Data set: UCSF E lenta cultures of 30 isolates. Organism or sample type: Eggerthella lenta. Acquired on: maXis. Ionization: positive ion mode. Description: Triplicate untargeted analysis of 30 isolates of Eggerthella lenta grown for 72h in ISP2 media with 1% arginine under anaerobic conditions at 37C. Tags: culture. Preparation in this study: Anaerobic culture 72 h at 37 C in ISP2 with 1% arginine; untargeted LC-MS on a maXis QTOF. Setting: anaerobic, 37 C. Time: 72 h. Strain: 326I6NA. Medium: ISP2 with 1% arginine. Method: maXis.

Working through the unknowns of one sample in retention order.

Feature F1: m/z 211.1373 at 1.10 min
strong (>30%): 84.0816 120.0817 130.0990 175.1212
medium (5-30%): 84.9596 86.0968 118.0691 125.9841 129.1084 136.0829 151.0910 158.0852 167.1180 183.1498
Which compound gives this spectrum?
Formula: undetermined. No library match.

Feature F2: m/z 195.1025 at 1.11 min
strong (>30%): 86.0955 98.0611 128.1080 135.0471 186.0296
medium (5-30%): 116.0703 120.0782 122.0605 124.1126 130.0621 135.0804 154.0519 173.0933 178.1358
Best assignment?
Losses from the precursor: C2H4O2 to 135.0804. Low-mass fragments fit 122.0605 C7H8NO+. Formula: undetermined. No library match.

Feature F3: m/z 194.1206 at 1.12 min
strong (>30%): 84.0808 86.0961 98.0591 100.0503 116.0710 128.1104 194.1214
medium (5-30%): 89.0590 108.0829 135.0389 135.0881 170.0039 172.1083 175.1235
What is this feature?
Low-mass fragments fit 89.0590 C4H9O2+, 86.0961 C5H12N+. Often a marker: 89.0590 (polyethylene glycol unit), 86.0961 (leucine or isoleucine immonium); isomers are possible. Formula: undetermined. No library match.

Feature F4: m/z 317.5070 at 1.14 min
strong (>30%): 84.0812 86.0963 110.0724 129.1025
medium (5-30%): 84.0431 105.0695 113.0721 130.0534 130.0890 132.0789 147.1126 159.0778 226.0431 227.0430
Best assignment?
Low-mass fragments fit 113.0721 C5H9N2O+, 105.0695 C8H9+, 86.0963 C5H12N+, 84.0812 C5H10N+. Often a marker: 86.0963 (leucine or isoleucine immonium), 84.0812 (lysine or pipecolate immonium); isomers are possible. Formula: undetermined. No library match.

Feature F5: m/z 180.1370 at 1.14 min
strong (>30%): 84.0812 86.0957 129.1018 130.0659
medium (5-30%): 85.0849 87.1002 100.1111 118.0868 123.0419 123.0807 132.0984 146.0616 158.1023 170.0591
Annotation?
Low-mass fragments fit 86.0957 C5H12N+, 84.0812 C5H10N+. Often a marker: 86.0957 (leucine or isoleucine immonium), 84.0812 (lysine or pipecolate immonium); isomers are possible. Formula: undetermined. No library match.

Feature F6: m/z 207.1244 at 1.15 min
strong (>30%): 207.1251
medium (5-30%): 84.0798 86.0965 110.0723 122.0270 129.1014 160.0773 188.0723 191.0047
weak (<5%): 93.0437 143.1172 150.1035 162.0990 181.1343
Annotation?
Low-mass fragments fit 86.0965 C5H12N+. Often a marker: 86.0965 (leucine or isoleucine immonium); isomers are possible. Formula: undetermined. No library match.

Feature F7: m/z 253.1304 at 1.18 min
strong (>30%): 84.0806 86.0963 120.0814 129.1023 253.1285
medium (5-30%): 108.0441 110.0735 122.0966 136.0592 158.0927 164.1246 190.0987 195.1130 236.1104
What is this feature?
Ion C11H17N4O3+, likely [M+H]+ of C11H16N4O3; structure open. A better scan would help confirm this. (p = 0.71).
Fragment ions: 84.0806: C5H10N+ | 86.0963: C5H12N+ | 108.0441: C6H6NO+ | 120.0814: C8H10N+ | 122.0966: C8H12N+ | 129.1023: C6H13N2O+ | 158.0927: C6H12N3O2+ | 190.0987: C10H12N3O+ | 195.1130: C10H15N2O2+

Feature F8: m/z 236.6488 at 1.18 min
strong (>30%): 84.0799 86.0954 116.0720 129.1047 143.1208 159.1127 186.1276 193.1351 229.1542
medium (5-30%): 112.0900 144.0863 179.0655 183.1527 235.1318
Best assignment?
Formula: undetermined. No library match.

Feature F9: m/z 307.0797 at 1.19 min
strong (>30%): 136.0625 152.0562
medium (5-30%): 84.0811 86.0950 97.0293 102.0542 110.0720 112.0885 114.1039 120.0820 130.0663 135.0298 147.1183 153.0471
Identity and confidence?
Low-mass fragments fit 130.0663 C9H8N+, 120.0820 C8H10N+, 102.0542 C4H8NO2+, 97.0293 C5H5O2+, 84.0811 C5H10N+. Often a marker: 120.0820 (phenylalanine immonium), 84.0811 (lysine or pipecolate immonium); isomers are possible. Formula: undetermined. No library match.

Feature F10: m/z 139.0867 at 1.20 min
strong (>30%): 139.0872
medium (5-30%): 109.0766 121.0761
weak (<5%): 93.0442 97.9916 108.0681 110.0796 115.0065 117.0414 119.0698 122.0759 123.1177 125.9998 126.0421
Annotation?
Ion C7H11N2O+, likely [M+H]+ of C7H10N2O; structure open. A better scan would help confirm this. (p = 0.87).
Fragment ions: 93.0442: C5H5N2+ | 109.0766: C6H9N2+ | 121.0761: C7H9N2+ | 139.0872: precursor

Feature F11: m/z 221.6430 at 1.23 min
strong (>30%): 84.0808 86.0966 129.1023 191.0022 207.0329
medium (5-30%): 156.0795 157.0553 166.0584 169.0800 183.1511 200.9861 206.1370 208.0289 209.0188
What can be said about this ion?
Formula: undetermined. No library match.

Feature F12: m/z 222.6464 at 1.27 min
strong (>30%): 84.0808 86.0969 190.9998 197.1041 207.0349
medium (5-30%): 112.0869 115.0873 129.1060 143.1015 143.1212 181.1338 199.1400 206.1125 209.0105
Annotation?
Formula: undetermined. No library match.

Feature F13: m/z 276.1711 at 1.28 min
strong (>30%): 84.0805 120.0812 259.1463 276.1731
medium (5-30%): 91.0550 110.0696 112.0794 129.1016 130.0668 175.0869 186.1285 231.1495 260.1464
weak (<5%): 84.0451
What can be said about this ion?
Ion formula C15H22N3O2+; adduct and structure open. (p = 1.00).
Fragment ions: 84.0451: C4H6NO+ | 84.0805: C5H10N+ | 91.0550: C7H7+ | 120.0812: C8H10N+ | 129.1016: C6H13N2O+ | 175.0869: C10H11N2O+ | 186.1285: C13H16N+ | 231.1495: C14H19N2O+ | 276.1731: precursor
Possible structures for C15H21N3O2 [M+H]+ (probability): 3-(4-aminobutyl)-6-benzylpiperazine-2,5-dione, NCCCCC1NC(=O)C(Cc2ccccc2)NC1=O 0.41 | not listed 0.59

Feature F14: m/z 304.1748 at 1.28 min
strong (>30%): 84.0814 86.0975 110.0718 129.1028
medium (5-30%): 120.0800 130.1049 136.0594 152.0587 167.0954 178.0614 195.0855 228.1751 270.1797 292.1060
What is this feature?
Low-mass fragments fit 129.1028 C6H13N2O+, 86.0975 C5H12N+, 84.0814 C5H10N+. Often a marker: 86.0975 (leucine or isoleucine immonium), 84.0814 (lysine or pipecolate immonium); isomers are possible. Formula: undetermined. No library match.

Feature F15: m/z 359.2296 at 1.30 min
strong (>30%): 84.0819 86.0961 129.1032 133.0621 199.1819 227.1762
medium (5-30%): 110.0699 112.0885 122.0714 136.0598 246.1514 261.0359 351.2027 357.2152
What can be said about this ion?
Tentatively Ile-Leu-Asn, CCC(C)C(N)C(=O)NC(CC(C)C)C(=O)NC(CC(N)=O)C(=O)O or a related isomer (C16H30N4O5, [M+H]+). (p = 0.50).
Fragment ions: 84.0819: C5H10N+ | 86.0961: C5H12N+ | 122.0714: C6H8N3+ | 129.1032: C6H13N2O+ | 136.0598: C4H10NO4+ | 199.1819: C11H23N2O+ | 227.1762: C12H23N2O2+
Possible structures for C16H30N4O5 [M+H]+ (probability): Ile-Leu-Asn, CCC(C)C(N)C(=O)NC(CC(C)C)C(=O)NC(CC(N)=O)C(=O)O 0.05 | Leu-Ile-Asn, CCC(C)C(NC(=O)C(N)CC(C)C)C(=O)NC(CC(N)=O)C(=O)O 0.04 | Leu-Leu-Asn, CC(C)CC(N)C(=O)NC(CC(C)C)C(=O)NC(CC(N)=O)C(=O)O 0.04 | Ile-Ile-Asn, CCC(C)C(N)C(=O)NC(C(=O)NC(CC(N)=O)C(=O)O)C(C)CC 0.03 | not listed 0.84

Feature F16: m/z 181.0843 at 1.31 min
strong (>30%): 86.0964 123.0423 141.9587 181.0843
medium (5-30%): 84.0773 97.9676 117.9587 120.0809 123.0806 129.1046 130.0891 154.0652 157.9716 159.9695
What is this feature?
Likely inorganic or metal-containing ion. A better scan would help confirm this. (p = 0.78)

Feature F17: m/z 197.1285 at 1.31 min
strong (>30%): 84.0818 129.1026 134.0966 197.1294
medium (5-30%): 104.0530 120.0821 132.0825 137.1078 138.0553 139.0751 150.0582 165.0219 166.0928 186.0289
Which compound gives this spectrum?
Ion C10H17N2O2+, likely [M+H]+ of C10H16N2O2; structure open. (p = 0.82).
Fragment ions: 84.0818: C5H10N+ | 129.1026: C6H13N2O+ | 134.0966: C9H12N+ | 137.1078: C8H13N2+ | 138.0553: C7H8NO2+ | 139.0751: C8H11O2+ | 197.1294: precursor

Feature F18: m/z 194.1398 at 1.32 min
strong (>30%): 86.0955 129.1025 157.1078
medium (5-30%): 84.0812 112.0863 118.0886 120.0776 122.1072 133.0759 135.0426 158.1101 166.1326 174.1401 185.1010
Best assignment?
Best ion formula, uncertain: C8H20NO4+. A better scan would help confirm this.

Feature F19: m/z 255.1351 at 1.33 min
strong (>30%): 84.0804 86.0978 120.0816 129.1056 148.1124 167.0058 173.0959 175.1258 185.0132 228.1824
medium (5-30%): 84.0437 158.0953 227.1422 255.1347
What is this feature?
Best ion formula, uncertain: C12H19N2O4+. A better scan would help confirm this.

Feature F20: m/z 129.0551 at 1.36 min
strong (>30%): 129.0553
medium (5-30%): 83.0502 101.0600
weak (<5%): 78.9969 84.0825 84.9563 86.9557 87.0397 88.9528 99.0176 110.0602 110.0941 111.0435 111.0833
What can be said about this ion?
Losses from the precursor: H2O to 111.0435, CO to 101.0600, CH2O2 to 83.0502. Low-mass fragments fit 83.0502 C5H7O+. Formula: undetermined. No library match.

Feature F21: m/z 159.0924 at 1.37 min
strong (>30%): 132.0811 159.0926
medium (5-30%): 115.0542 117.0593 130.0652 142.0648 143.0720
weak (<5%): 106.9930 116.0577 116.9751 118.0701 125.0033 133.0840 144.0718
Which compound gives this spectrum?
Ion C10H11N2+, likely [M+H]+ of C10H10N2; structure open. A better scan would help confirm this. (p = 0.90).
Fragment ions: 115.0542: C9H7+ | 130.0652: C9H8N+ | 132.0811: C9H10N+ | 142.0648: C10H8N+ | 159.0926: precursor
Possible structures for C10H10N2 [M+H]+ (probability): 1,2,3,4-tetrahydropyrrolo[2,3-b]indole, c1ccc2c3c([nH]c2c1)NCC3 0.26 | 4-(1H-pyridin-4-ylidene)-1H-pyridine, C1=CC(=C2C=CNC=C2)C=CN1 0.06 | 3-(aziridin-2-yl)-1H-indole, c1ccc2c(C3CN3)c[nH]c2c1 0.04 | 1,2,3,4-tetrahydropyrrolo[3,4-b]indole, c1ccc2c3c([nH]c2c1)CNC3 0.04 | 2-(1H-indol-3-yl)ethanimine, N=CCc1c[nH]c2ccccc12 0.03 | not listed 0.57

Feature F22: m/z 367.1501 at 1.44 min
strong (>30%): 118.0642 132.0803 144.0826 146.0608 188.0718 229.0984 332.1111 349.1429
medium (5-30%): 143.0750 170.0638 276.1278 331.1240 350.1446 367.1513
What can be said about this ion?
Ion formula C17H23N2O7+; adduct and structure open. A better scan would help confirm this.

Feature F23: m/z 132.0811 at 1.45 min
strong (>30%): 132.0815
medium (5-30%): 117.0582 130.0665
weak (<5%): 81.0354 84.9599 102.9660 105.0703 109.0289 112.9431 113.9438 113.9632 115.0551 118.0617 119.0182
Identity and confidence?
Ion formula C9H10N+; adduct and structure open. A better scan would help confirm this. (p = 0.98).
Fragment ions: 105.0703: C8H9+ | 115.0551: C9H7+ | 117.0582: C8H7N+• | 132.0815: precursor

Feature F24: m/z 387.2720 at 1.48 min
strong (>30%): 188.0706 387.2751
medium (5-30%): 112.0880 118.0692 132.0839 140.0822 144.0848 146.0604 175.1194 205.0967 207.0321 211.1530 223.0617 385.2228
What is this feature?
Formula: undetermined. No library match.

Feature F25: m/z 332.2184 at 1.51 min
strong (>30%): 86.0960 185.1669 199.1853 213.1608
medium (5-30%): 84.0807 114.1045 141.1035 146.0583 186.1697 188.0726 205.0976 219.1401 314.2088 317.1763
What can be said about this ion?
Ion C15H30N3O5+, likely [M+H]+ of C15H29N3O5; structure open. Class: Polypeptides. A better scan would help confirm this. (p = 0.93).
Fragment ions: 84.0807: C5H10N+ | 86.0960: C5H12N+ | 141.1035: C7H13N2O+ | 213.1608: C11H21N2O2+ | 314.2088: C15H28N3O4+
Possible structures for C15H29N3O5 [M+H]+ (probability): Ile-Val-Thr, CCC(C)C(N)C(=O)NC(C(=O)NC(C(=O)O)C(C)O)C(C)C 0.24 | Leu-Val-Thr, CC(C)CC(N)C(=O)NC(C(=O)NC(C(=O)O)C(C)O)C(C)C 0.19 | not listed 0.57

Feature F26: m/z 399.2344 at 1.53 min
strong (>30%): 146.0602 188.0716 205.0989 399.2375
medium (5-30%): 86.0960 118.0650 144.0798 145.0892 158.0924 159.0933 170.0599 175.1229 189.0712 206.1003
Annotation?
Tentatively Pyroglutamylisoleucylarginine, CCC(C)C(NC(=O)C1CCC(=O)N1)C(=O)NC(CCCN=C(N)N)C(=O)O or a related isomer (C17H30N6O5, [M+H]+). (p = 0.64).
Fragment ions: 86.0960: C5H12N+ | 118.0650: C8H8N+ | 146.0602: C9H8NO+ | 158.0924: C6H12N3O2+ | 170.0599: C11H8NO+ | 175.1229: C11H15N2+ | 188.0716: C11H10NO2+ | 205.0989: C11H13N2O2+ | 399.2375: precursor

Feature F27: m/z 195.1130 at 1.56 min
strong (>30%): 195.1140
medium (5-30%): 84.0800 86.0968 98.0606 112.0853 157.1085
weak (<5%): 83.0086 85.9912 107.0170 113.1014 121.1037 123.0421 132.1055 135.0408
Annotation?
Best ion formula, uncertain: C10H15N2O2+.

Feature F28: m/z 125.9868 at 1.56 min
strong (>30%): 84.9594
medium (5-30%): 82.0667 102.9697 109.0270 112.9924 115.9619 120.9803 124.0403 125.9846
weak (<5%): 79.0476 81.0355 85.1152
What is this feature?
Reads as calcium adduct ion (CaC3H4NO2+). (p = 0.65)

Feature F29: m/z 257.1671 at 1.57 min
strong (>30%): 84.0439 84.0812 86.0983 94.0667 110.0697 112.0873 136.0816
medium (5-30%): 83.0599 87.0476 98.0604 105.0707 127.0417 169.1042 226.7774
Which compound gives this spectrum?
Low-mass fragments fit 105.0707 C8H9+, 84.0812 C5H10N+, 84.0439 C4H6NO+, 83.0599 C4H7N2+. Often a marker: 84.0812 (lysine or pipecolate immonium), 84.0439 (glutamate or glutamine fragment); isomers are possible. Formula: undetermined. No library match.
